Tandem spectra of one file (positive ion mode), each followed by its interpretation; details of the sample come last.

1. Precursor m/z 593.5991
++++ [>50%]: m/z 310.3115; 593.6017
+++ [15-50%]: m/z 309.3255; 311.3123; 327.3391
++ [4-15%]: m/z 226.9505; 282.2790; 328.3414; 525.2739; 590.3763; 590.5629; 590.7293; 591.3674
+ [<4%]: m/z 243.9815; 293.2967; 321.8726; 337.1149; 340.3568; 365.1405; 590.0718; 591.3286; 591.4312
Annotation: [M+H]+ of C38H76N2O2; a weak lead is CCCCCCCCCCCCCCCCCC(=O)NCCNC(=O)CCCCCCCCCCCCCCCCC or something close to it. A better scan would help confirm this. Eluted at 651 s.
Fragment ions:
- m/z 282.2790 C18H36NO+
- m/z 309.3255 C20H41N2+
- m/z 310.3115 C20H40NO+
- m/z 593.6017 precursor
Chance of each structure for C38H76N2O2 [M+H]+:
- CCCCCCCCCCCCCCCCCC(=O)NCCNC(=O)CCCCCCCCCCCCCCCCC 66%
- CC(C)CCCCCCCCCCCCCCC(=O)NCCNC(=O)CCCCCCCCCCCCCCC(C)C 6%
- other 28%

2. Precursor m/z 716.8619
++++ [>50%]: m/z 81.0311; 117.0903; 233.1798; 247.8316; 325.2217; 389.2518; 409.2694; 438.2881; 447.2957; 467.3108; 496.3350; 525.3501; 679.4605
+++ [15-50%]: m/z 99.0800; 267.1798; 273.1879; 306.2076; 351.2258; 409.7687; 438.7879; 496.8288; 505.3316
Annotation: Unassigned. Eluted at 652 s.

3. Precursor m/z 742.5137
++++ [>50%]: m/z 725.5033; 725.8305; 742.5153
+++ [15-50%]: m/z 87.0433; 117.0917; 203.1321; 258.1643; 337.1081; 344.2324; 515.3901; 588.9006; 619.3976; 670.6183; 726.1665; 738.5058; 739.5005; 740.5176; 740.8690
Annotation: By mass alone: 117.0917 C6H13O2+, 87.0433 C4H7O2+. Eluted at 657 s.

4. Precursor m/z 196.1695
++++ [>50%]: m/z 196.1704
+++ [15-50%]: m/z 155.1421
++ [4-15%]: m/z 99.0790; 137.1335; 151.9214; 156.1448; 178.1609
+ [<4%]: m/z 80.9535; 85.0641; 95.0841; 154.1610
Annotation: Composition C12H22NO+; not identified further. A better scan would help confirm this. Eluted at 660 s.

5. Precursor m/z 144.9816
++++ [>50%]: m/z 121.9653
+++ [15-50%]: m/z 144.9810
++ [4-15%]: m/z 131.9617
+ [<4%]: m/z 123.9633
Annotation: Likely inorganic or metal-containing ion. Eluted at 661 s.

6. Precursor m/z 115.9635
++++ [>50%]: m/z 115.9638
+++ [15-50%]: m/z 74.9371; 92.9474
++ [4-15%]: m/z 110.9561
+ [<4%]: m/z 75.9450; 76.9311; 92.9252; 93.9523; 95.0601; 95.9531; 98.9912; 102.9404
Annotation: Likely inorganic or metal-containing ion. Eluted at 663 s.

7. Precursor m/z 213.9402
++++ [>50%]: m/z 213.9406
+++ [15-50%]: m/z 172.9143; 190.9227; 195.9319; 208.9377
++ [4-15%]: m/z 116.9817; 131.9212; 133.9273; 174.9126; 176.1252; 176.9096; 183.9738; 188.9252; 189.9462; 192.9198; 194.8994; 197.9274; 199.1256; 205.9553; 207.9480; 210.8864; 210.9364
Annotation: Likely inorganic or metal-containing ion. Eluted at 664 s.

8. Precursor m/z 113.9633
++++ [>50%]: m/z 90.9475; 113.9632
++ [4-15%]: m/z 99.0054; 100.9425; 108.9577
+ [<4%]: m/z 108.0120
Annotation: Likely inorganic or metal-containing ion. Eluted at 665 s.

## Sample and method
Sample origin: Homo sapiens
MS platform: maXis
Material: feces
Title: Danone fermentation study
Tags: fecal, fermentation, fermented foods
MassIVE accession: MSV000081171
